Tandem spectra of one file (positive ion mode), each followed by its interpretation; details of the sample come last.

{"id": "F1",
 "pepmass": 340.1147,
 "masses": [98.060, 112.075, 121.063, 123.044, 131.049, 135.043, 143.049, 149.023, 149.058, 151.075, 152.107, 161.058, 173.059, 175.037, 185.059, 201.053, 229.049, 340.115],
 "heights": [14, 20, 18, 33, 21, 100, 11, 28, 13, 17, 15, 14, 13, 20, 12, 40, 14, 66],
 "label": ["C5H8NO+", "C6H10NO+", "C6H10NaO+", "C7H7O2+", "C9H7O+", "", "C10H7O+", "C8H5O3+", "", "C9H11O2+", "", "C10H9O2+", "C11H9O2+", "", "C12H9O2+", "C12H9O3+", "C13H9O4+", "C17H19NNaO5+ (precursor)"]}
Assignment: [M+Na]+ of C17H19NO5; best candidate, uncertain: Piperodione, O=C(CCC(=O)c1ccc2c(c1)OCO2)C(=O)N1CCCCC1. This ion alone may not settle the call. Confidence 0.51. RT = 339 s

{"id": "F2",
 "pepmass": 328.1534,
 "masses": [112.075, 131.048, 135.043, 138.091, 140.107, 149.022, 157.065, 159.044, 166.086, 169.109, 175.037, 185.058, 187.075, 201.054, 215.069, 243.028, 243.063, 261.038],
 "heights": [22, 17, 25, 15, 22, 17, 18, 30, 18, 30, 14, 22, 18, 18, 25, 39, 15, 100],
 "label": ["C6H10NO+", "C9H7O+", "", "C8H12NO+", "C8H14NO+", "C8H5O3+", "", "C10H7O2+", "C9H12NO2+", "", "C10H7O3+", "C12H9O2+", "C12H11O2+", "C12H9O3+", "C13H11O3+", "", "C14H11O4+ (C5H11N lost)", ""]}
Assignment: Likely formula C19H21NO4 ([M+H]+, ion C19H22NO4+). Confidence 0.78. RT = 341 s.
Possible structures for C19H21NO4 [M+H]+ (probability): O=C(C=CC1OC1C=Cc1ccc2c(c1)OCO2)N1CCCCC1 (in silico) 0.16; none of these 0.84

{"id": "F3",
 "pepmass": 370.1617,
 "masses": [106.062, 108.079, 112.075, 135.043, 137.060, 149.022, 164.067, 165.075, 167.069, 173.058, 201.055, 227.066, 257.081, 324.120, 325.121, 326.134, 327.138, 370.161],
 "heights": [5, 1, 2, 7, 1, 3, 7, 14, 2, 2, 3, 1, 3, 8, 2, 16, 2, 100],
 "label": ["C5H9NNa+", "C5H11NNa+", "C6H10NO+", "", "", "C8H5O3+", "C7H11NNaO2+", "C6H13O5+", "C9H11O3+", "C11H9O2+", "C12H9O3+", "C12H12NaO3+", "C15H13O4+", "C17H19NNaO4+ (C2H6O lost)", "", "C17H21NNaO4+ (C2H4O lost)", "", "C19H25NNaO5+ (precursor)"]}
Assignment: Tentative composition C19H25NNaO5+. Confidence 0.70. RT = 352 s

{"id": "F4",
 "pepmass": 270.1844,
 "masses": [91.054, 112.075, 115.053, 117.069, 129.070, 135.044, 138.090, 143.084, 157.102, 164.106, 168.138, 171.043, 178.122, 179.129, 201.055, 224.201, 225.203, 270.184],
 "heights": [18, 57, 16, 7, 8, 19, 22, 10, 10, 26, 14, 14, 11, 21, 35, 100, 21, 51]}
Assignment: Tentative composition C18H24NO+. RT = 406 s

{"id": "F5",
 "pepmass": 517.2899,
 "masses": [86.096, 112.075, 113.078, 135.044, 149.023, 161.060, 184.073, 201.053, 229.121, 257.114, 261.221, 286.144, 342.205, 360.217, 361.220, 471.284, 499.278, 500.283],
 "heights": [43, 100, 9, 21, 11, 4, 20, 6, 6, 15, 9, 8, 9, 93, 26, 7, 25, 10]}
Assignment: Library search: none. Formula: undetermined. Neutral losses: H2O to 499.278. Fragments with one fitting formula: 86.096 C5H12N+. RT = 381 s

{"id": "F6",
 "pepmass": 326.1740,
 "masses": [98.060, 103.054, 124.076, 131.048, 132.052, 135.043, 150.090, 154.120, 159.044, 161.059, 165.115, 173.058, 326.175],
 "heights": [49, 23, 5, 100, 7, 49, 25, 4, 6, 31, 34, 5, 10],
 "label": ["C5H8NO+", "C8H7+", "", "C9H7O+", "", "", "C9H12NO+", "", "C10H7O2+", "C10H9O2+", "C10H15NO+•", "C11H9O2+", "C20H24NO3+ (precursor)"]}
Assignment: [M+H]+ of C20H23NO3; best candidate, uncertain: O=C(C=CC=CCCC=Cc1ccc2c(c1)OCO2)N1CCCC1. Class: Benzodioxoles. Confidence 0.66. RT = 404 s.
Possible structures for C20H23NO3 [M+H]+ (probability): O=C(C=CC=CCCC=Cc1ccc2c(c1)OCO2)N1CCCC1 0.66; none of these 0.34

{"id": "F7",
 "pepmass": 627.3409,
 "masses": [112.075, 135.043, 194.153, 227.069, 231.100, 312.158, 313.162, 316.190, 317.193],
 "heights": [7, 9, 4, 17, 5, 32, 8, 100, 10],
 "label": ["C6H10NO+", "", "C12H20NO+", "C14H11O3+", "C14H15O3+", "C19H22NO3+", "", "C19H26NO3+", ""]}
Assignment: The ion is C38H47N2O6+. This scan alone may not settle the call. Confidence 0.92. RT = 401 s.
Possible structures for C19H23NO3 [2M+H]+ (probability): O=C(C=CCCC=Cc1ccc2c(c1)OCO2)N1CCCCC1 0.30; CCC(C=CC(=O)N1CCCCC1)=Cc1ccc2c(c1)OCO2 0.03; none of these 0.67

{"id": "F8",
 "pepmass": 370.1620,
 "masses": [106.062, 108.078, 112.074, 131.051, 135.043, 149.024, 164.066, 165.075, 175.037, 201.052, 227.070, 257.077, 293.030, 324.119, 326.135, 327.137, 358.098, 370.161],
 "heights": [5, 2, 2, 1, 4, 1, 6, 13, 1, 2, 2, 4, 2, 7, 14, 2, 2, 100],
 "label": ["C5H9NNa+", "C5H11NNa+", "", "", "", "", "C7H11NNaO2+", "C6H13O5+", "C10H7O3+", "C10H10NaO3+", "C14H11O3+", "C13H14NaO4+", "", "C17H19NNaO4+ (C2H6O lost)", "", "", "", "C19H25NNaO5+ (precursor)"]}
Assignment: Tentative composition C19H25NNaO5+. Confidence 0.70. RT = 353 s

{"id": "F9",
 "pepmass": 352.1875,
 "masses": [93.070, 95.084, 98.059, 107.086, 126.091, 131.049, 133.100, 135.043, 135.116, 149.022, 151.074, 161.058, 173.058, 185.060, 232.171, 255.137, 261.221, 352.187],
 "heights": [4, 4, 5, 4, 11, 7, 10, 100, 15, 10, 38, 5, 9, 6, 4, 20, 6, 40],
 "label": ["C7H9+", "C7H11+", "C5H8NO+", "", "C7H12NO+", "C9H7O+", "C10H13+", "", "C10H15+", "C8H5O3+", "C9H11O2+", "C10H9O2+", "", "", "", "C17H19O2+ (C3H8NNaO lost)", "", "C20H27NNaO3+ (precursor)"]}
Assignment: Tentative composition C20H27NNaO3+. Confidence 0.54. RT = 417 s

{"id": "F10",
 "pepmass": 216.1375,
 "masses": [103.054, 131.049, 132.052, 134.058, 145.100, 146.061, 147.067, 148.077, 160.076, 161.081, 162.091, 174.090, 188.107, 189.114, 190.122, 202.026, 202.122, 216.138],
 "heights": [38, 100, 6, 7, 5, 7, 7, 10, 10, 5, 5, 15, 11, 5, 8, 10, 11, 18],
 "label": ["C8H7+", "C9H7O+ (C5H11N lost)", "", "", "C11H13+ (C3H5NO lost)", "", "", "", "C10H10NO+ (C4H8 lost)", "", "C10H12NO+ (C4H6 lost)", "C11H12NO+ (C3H6 lost)", "", "", "C12H16NO+ (C2H2 lost)", "", "C13H16NO+ (CH2 lost)", "C14H18NO+ (precursor)"]}
Assignment: Likely formula C14H17NO ([M+H]+, ion C14H18NO+). Confidence 0.85. RT = 345 s.
Possible structures for C14H17NO [M+H]+ (probability): N-cyclopentyl-3-phenylprop-2-enamide, O=C(C=Cc1ccccc1)NC1CCCC1 0.04; CC=CCCNC(=O)C=Cc1ccccc1 (in silico) 0.03; CC(C)=CCNC(=O)C=Cc1ccccc1 (in silico) 0.03; none of these 0.90

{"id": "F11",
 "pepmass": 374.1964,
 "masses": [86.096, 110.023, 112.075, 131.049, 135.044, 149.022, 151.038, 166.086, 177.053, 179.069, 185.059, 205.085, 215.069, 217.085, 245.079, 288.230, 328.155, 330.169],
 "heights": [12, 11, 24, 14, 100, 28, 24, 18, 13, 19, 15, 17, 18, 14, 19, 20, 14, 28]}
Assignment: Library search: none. Tentative formulas, best first: C21H28NO5+ (score 0.32, explains 86%). Neutral losses: C2H6O to 328.155. Fragments with one fitting formula: 110.023 C5H4NO2+, 86.096 C5H12N+. RT = 343 s

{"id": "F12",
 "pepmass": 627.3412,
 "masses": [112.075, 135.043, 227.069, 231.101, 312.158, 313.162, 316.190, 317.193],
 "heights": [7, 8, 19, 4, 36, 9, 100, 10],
 "label": ["C6H10NO+", "", "C14H11O3+", "C14H15O3+", "C19H22NO3+", "", "C19H26NO3+", ""]}
Assignment: Tentative composition C38H47N2O6+. This scan alone may not settle the call. Confidence 0.88. RT = 400 s.
Possible structures for C19H23NO3 [2M+H]+ (probability): O=C(C=CCCC=Cc1ccc2c(c1)OCO2)N1CCCCC1 0.30; CCC(C=CC(=O)N1CCCCC1)=Cc1ccc2c(c1)OCO2 0.03; none of these 0.67

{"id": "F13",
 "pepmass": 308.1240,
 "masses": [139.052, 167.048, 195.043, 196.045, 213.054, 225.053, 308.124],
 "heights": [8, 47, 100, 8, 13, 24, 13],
 "label": ["", "C12H7O+", "C13H7O2+", "", "C13H9O3+ (C4H10NNa lost)", "C14H9O3+ (C3H10NNa lost)", "C17H19NNaO3+ (precursor)"]}
Assignment: [M+Na]+ of C17H19NO3, probably Piperine, O=C(C=CC=Cc1ccc2c(c1)OCO2)N1CCCCC1. Class: Benzodioxoles. This ion alone may not settle the call. Confidence 0.84. RT = 365 s

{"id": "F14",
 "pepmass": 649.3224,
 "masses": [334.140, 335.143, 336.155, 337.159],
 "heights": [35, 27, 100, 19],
 "label": ["", "C16H24NaO6+", "C19H23NNaO3+", ""]}
Assignment: Tentative composition C38H46N2NaO6+. Confidence 0.83. RT = 391 s

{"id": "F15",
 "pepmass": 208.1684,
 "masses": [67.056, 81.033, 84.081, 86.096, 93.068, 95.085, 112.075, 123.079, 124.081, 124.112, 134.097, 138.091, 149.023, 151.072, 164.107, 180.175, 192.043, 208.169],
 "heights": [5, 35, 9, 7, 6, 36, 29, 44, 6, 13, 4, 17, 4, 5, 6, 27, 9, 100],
 "label": ["", "C5H5O+", "C5H10N+", "C5H12N+", "", "C7H11+", "C6H10NO+ (C7H12 lost)", "", "", "C8H14N+ (C5H8O lost)", "", "C8H12NO+ (C5H10 lost)", "", "", "C10H14NO+ (C3H8 lost)", "", "", "C13H22NO+ (precursor)"]}
Assignment: The ion is C13H22NO+. Class: Piperidines. Confidence 0.95. RT = 369 s

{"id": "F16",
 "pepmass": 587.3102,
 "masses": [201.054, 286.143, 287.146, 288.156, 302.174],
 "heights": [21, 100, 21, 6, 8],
 "label": ["C12H9O3+", "C17H20NO3+", "", "", "C18H24NO3+"]}
Assignment: Tentative composition C35H43N2O6+. Confidence 0.65. RT = 374 s

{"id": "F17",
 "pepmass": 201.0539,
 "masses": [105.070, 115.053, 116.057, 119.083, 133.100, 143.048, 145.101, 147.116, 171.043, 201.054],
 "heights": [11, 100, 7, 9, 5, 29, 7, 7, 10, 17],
 "label": ["", "C9H7+ (C3H2O3 lost)", "", "", "", "C10H7O+ (C2H2O2 lost)", "", "", "C11H7O2+ (CH2O lost)", "C12H9O3+ (precursor)"]}
Assignment: The ion is C12H9O3+. Class: Benzodioxoles. Confidence 1.00. RT = 338 s.
Possible structures (probability): Piperic Acid, O=C(O)C=CC=Cc1ccc2c(c1)OCO2 as [M+H-H2O]+ 0.30; 4-(1,3-benzodioxol-5-ylmethylidene)cyclobut-2-en-1-one, O=C1C=CC1=Cc1ccc2c(c1)OCO2 as [M+H]+ 0.03; none of these 0.67

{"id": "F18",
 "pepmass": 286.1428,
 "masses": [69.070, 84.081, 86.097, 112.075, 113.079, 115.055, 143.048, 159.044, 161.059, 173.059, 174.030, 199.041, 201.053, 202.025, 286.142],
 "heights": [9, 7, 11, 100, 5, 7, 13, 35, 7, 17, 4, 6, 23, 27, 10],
 "label": ["C5H9+", "C5H10N+", "C5H12N+", "C6H10NO+", "", "", "C10H7O+", "C10H7O2+", "C10H9O2+", "C11H9O2+", "", "", "C12H9O3+ (C5H11N lost)", "", "C17H20NO3+ (precursor)"]}
Assignment: [M+H]+ of C17H19NO3; best candidate, uncertain: Piperine, O=C(C=CC=Cc1ccc2c(c1)OCO2)N1CCCCC1. Confidence 0.50. RT = 346 s.
Possible structures for C17H19NO3 [M+H]+ (probability): Piperine, O=C(C=CC=Cc1ccc2c(c1)OCO2)N1CCCCC1 0.50; O=C(C=CC=Cc1ccc2c(c1)COO2)N1CCCCC1 0.07; O=C(C=CC=CC1=CC2=CCOC2=CO1)N1CCCCC1 0.05; O=C(C=CC=Cc1cccc2c1OCO2)N1CCCCC1 0.03; none of these 0.35

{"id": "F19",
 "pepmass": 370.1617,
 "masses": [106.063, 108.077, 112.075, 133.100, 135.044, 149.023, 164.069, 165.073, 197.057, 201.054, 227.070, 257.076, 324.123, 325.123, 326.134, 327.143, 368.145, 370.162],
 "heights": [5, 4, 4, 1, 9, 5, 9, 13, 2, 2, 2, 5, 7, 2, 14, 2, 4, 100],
 "label": ["C5H9NNa+", "", "C6H10NO+", "C10H13+", "", "C8H5O3+", "", "", "C11H10NaO2+", "C12H9O3+", "C14H11O3+", "C13H14NaO4+", "", "", "C17H21NNaO4+ (C2H4O lost)", "C17H22NNaO4+•", "", "C19H25NNaO5+ (precursor)"]}
Assignment: Tentative composition C19H25NNaO5+. Confidence 0.70. RT = 354 s

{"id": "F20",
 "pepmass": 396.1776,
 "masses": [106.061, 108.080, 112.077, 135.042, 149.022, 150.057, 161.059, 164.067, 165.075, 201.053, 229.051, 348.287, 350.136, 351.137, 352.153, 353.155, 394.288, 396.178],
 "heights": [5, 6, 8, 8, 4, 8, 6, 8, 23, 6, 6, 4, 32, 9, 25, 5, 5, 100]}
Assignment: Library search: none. Formula: undetermined. Neutral losses: C2H6O to 350.136. Fragments with one fitting formula: 108.080 C7H10N+. RT = 381 s

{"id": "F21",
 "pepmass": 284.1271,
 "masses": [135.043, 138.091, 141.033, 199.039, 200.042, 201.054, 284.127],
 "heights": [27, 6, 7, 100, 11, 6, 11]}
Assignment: The ion is C17H18NO3+. RT = 354 s

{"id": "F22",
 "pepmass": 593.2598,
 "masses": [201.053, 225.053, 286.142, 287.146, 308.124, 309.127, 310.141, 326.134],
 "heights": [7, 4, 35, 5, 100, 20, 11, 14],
 "label": ["C12H9O3+", "C14H9O3+", "C17H20NO3+", "", "C17H19NNaO3+", "", "C17H21NNaO3+", "C17H21NNaO4+"]}
Assignment: Tentative composition C34H38N2NaO6+. Class: Benzodioxoles. Confidence 0.88. RT = 364 s

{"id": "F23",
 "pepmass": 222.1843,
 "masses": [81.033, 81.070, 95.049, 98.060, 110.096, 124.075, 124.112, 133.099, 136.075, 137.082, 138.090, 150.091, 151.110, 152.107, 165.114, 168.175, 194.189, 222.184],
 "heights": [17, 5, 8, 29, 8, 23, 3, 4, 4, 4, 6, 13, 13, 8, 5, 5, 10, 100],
 "label": ["C5H5O+", "C6H9+", "C6H7O+", "C5H8NO+", "C7H12N+", "C7H10NO+ (C7H14 lost)", "C8H14N+ (C6H10O lost)", "", "C8H10NO+ (C6H14 lost)", "", "C8H12NO+ (C6H12 lost)", "C9H12NO+ (C5H12 lost)", "", "C9H14NO+ (C5H10 lost)", "C10H15NO+•", "C11H22N+ (C3H2O lost)", "C13H24N+ (CO lost)", "C14H24NO+ (precursor)"]}
Assignment: Probably FA 10:2 amide of pyrrolidine, C14H23NO, as [M+H]+. Confidence 0.82. RT = 396 s

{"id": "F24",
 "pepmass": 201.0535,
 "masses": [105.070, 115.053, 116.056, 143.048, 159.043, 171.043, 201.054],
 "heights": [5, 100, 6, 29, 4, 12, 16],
 "label": ["", "C9H7+ (C3H2O3 lost)", "", "C10H7O+ (C2H2O2 lost)", "C10H7O2+ (C2H2O lost)", "C11H7O2+ (CH2O lost)", "C12H9O3+ (precursor)"]}
Assignment: The ion is C12H9O3+. Class: Benzodioxoles. Confidence 1.00. RT = 336 s.
Possible structures (probability): Piperic Acid, O=C(O)C=CC=Cc1ccc2c(c1)OCO2 as [M+H-H2O]+ 0.30; 4-(1,3-benzodioxol-5-ylmethylidene)cyclobut-2-en-1-one, O=C1C=CC1=Cc1ccc2c(c1)OCO2 as [M+H]+ 0.03; none of these 0.67

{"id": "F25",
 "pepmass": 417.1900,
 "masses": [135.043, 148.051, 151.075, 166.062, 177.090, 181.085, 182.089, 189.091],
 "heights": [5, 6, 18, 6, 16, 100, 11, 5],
 "label": ["", "", "C9H11O2+", "", "C11H13O2+", "C10H13O3+", "", "C12H13O2+"]}
Assignment: [M+H]+ of C23H28O7; best candidate, uncertain: COc1ccc(CC2COC(=O)C2Cc2cc(OC)c(OC)c(OC)c2)cc1OC. Class: Furanoid lignans. Confidence 0.52. RT = 345 s.
Possible structures for C23H28O7 [M+H]+ (probability): COc1ccc(CC2COC(=O)C2Cc2cc(OC)c(OC)c(OC)c2)cc1OC 0.52; none of these 0.48

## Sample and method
Source given for the study: food metagenome
MS platform: maXis
Preparation in this study: Standard ethanol extraction; C18 reversed-phase UHPLC on a Bruker maXis Impact, positive-mode LC-MS/MS.
Sample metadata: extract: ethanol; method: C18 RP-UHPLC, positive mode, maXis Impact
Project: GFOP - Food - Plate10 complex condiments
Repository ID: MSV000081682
